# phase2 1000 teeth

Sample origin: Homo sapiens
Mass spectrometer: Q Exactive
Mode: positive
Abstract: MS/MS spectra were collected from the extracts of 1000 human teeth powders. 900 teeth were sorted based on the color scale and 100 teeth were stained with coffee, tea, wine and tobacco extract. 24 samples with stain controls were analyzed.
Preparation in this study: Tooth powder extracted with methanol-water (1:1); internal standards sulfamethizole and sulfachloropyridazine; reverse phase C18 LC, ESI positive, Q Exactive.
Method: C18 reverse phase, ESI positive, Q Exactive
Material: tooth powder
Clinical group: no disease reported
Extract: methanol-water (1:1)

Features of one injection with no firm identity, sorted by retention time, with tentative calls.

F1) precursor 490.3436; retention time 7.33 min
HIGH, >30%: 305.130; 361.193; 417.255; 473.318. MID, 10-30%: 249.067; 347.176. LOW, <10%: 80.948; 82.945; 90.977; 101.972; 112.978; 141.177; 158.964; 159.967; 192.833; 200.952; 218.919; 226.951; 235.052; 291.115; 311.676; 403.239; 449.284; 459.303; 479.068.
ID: Tentative composition C29H49NO3P+. Likely class: Benzene and substituted derivatives.
Ranked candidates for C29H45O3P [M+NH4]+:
bis(2,4-ditert-butylphenyl) methyl phosphite, COP(Oc1ccc(C(C)(C)C)cc1C(C)(C)C)Oc1ccc(C(C)(C)C)cc1C(C)(C)C: 0.30
CC(C)(C)c1ccc(OP(C)(=O)Oc2ccc(C(C)(C)C)cc2C(C)(C)C)c(C(C)(C)C)c1: 0.11
none of these: 0.59
Peak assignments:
473.318 C29H46O3P+ (loss of NH3)
459.303 C28H44O3P+ (loss of CH5N)
417.255 C25H38O3P+ (loss of C4H11N)
403.239 C24H36O3P+ (loss of C5H13N)
361.193 C21H30O3P+
347.176 C20H28O3P+
305.130 C17H22O3P+
291.115 C16H20O3P+
249.067 C13H14O3P+
235.052 C12H12O3P+

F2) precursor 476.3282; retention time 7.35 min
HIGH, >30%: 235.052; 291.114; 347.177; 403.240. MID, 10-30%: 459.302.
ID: [M+NH4]+ of C28H43O3P; best candidate, uncertain: bis(2,4-ditert-butylphenyl) hydrogen phosphite, CC(C)(C)c1ccc(OP(O)Oc2ccc(C(C)(C)C)cc2C(C)(C)C)c(C(C)(C)C)c1. Likely class: Benzene and substituted derivatives.
Ranked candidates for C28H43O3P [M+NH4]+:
bis(2,4-ditert-butylphenyl) hydrogen phosphite, CC(C)(C)c1ccc(OP(O)Oc2ccc(C(C)(C)C)cc2C(C)(C)C)c(C(C)(C)C)c1: 0.57
none of these: 0.43
Peak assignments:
459.302 C28H44O3P+ (loss of NH3)
403.240 C24H36O3P+ (loss of C4H11N)
347.177 C20H28O3P+
291.114 C16H20O3P+
235.052 C12H12O3P+

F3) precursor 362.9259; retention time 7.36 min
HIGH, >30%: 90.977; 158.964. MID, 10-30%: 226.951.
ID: Reads as inorganic or metal-containing ion.

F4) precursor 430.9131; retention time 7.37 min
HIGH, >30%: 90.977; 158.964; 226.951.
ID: Likely salt cluster ion: C6H6O12Na7+.

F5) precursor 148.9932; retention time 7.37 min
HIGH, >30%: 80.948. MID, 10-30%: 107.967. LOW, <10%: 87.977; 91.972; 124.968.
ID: Reads as inorganic or metal-containing ion.

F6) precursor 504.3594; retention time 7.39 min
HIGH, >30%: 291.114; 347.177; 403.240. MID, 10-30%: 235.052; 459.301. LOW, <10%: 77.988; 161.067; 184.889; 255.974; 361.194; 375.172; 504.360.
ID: [M+NH4]+ of C30H47O3P; best candidate, uncertain: bis(2,4-ditert-butylphenyl) ethyl phosphite, CCOP(Oc1ccc(C(C)(C)C)cc1C(C)(C)C)Oc1ccc(C(C)(C)C)cc1C(C)(C)C.
Ranked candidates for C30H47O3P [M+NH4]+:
bis(2,4-ditert-butylphenyl) ethyl phosphite, CCOP(Oc1ccc(C(C)(C)C)cc1C(C)(C)C)Oc1ccc(C(C)(C)C)cc1C(C)(C)C: 0.63
none of these: 0.37
Peak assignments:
504.360 C30H51NO3P+ precursor
459.301 C28H44O3P+ (loss of C2H7N)
403.240 C24H36O3P+
361.194 C21H30O3P+
347.177 C20H28O3P+
291.114 C16H20O3P+
235.052 C12H12O3P+

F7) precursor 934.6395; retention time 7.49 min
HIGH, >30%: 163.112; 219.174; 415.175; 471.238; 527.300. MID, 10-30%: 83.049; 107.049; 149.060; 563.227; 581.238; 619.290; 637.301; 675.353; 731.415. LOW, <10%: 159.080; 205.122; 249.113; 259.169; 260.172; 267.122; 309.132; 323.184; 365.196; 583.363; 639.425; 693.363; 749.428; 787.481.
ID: [M+NH4]+ of C56H84O10, probably CC(C)(C)c1cc(CCC(=O)OCC(CO)(COC(=O)CCc2cc(C(C)(C)C)c(O)c(C(C)(C)C)c2)COC(=O)CCc2cc(C(C)(C)C)c(O)c(C(C)(C)C)c2)cc(C(C)(C)C)c1O.
Ranked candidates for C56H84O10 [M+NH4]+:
CC(C)(C)c1cc(CCC(=O)OCC(CO)(COC(=O)CCc2cc(C(C)(C)C)c(O)c(C(C)(C)C)c2)COC(=O)CCc2cc(C(C)(C)C)c(O)c(C(C)(C)C)c2)cc(C(C)(C)C)c1O: 0.75
none of these: 0.25
Peak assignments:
693.363 C40H53O10+
639.425 C39H59O7+
637.301 C36H45O10+
583.363 C35H51O7+
581.238 C32H37O10+
527.300 C31H43O7+
471.238 C27H35O7+
415.175 C23H27O7+
267.122 C14H19O5+
219.174 C15H23O+ (piece *Cc1cc(C(C)(C)C)c(O)c(C(C)(C)C)c1)
205.122 C13H17O2+
163.112 C11H15O+
149.060 C9H9O2+
107.049 C7H7O+ hydroxybenzyl
83.049 C5H7O+

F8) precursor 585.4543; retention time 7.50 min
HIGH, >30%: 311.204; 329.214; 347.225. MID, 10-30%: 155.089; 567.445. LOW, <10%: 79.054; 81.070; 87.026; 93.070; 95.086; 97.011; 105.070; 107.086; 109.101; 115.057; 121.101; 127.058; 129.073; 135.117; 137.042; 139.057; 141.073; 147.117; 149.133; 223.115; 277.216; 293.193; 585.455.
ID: Neutral losses: H2O to 567.445. Tentative formulas, best first: C34H65O5S+, score 0.90. The first would be C34H64O5S as [M+H]+. Assuming C34H65O5S+: assigned ions: 567.445 C34H63O4S+, 347.225 C18H35O4S+, 329.214 C18H33O3S+, 311.204 C18H31O2S+, 293.193 C18H29OS+, 155.089 C9H15S+, 129.073 C7H13S+, 127.058 C7H11S+, 107.086 C8H11+, 95.086 C7H11+, 87.026 C4H7S+, 81.070 C6H9+. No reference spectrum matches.

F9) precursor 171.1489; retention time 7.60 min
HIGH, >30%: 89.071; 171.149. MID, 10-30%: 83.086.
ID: Likely formula C9H18N2O ([M+H]+, ion C9H19N2O+).
Ranked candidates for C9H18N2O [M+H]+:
2-amino-N-cyclohexylpropanamide, CC(N)C(=O)NC1CCCCC1: 0.08
2-(methylamino)-N-(1-methylcyclopentyl)acetamide, CNCC(=O)NC1(C)CCCC1: 0.04
1-Cyclohexyl-3-ethylurea, CCNC(=O)NC1CCCCC1: 0.04
none of these: 0.84
Peak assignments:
171.149 C9H19N2O+ precursor
89.071 C3H9N2O+ (loss of C6H10)
83.086 C6H11+ (loss of C3H8N2O)

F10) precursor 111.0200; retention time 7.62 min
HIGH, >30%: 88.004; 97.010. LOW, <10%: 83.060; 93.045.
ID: Tentative composition C2H8O3P+. A better scan would help confirm this.

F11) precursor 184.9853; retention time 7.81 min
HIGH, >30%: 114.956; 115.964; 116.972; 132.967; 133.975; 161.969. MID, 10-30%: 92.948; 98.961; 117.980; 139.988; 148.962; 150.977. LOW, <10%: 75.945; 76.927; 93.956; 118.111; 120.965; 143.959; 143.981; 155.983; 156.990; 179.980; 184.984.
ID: Reads as inorganic or metal-containing ion.

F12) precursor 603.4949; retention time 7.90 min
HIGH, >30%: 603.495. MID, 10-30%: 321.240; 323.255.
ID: Tentative composition C36H68NaO5+. A better scan would help confirm this.
Peak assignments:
603.495 C36H68NaO5+ precursor
323.255 C18H36NaO3+
321.240 C18H34NaO3+

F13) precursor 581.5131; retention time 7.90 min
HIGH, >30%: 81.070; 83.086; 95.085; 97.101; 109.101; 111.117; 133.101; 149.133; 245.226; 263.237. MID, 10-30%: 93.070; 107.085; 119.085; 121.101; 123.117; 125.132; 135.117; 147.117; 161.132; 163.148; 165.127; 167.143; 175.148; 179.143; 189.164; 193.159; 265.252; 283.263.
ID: Tentative composition C36H69O5+.
Peak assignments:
283.263 C18H35O2+
265.252 C18H33O+
263.237 C18H31O+
245.226 C18H29+
193.159 C13H21O+
189.164 C14H21+
179.143 C12H19O+
175.148 C13H19+
167.143 C11H19O+
165.127 C11H17O+
163.148 C12H19+
161.132 C12H17+
149.133 C11H17+
147.117 C11H15+
135.117 C10H15+
133.101 C10H13+
125.132 C9H17+
123.117 C9H15+
121.101 C9H13+
119.085 C9H11+
111.117 C8H15+
109.101 C8H13+
107.085 C8H11+
97.101 C7H13+
95.085 C7H11+
93.070 C7H9+
83.086 C6H11+
81.070 C6H9+

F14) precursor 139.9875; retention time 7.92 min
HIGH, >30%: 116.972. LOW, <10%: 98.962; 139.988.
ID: Reads as inorganic or metal-containing ion. A better scan would help confirm this.

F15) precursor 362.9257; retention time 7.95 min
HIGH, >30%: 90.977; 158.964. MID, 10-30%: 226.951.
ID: Likely salt cluster ion: C5H5O10Na6+.

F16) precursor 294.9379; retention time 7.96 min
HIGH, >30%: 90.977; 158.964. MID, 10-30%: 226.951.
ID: Reads as inorganic or metal-containing ion.

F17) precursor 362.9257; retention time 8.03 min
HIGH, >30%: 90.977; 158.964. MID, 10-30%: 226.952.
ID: Reads as inorganic or metal-containing ion.

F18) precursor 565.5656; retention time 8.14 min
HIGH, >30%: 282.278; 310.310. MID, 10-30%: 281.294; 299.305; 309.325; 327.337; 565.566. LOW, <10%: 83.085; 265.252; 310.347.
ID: [M+H]+ of C36H72N2O2; probably N-[2-(hexadecanoylamino)ethyl]octadecanamide, CCCCCCCCCCCCCCCCCC(=O)NCCNC(=O)CCCCCCCCCCCCCCC or a near isomer. Likely class: Fatty Acyls.
Ranked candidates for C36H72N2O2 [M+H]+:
N-[2-(hexadecanoylamino)ethyl]octadecanamide, CCCCCCCCCCCCCCCCCC(=O)NCCNC(=O)CCCCCCCCCCCCCCC: 0.73
none of these: 0.27
Peak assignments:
565.566 C36H73N2O2+ precursor
327.337 C20H43N2O+
310.310 C20H40NO+
309.325 C20H41N2+
299.305 C18H39N2O+
282.278 C18H36NO+
281.294 C18H37N2+

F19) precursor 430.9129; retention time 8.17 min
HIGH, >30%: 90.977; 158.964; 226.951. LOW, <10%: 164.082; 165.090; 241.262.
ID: Likely salt cluster ion: C6H6O12Na7+.
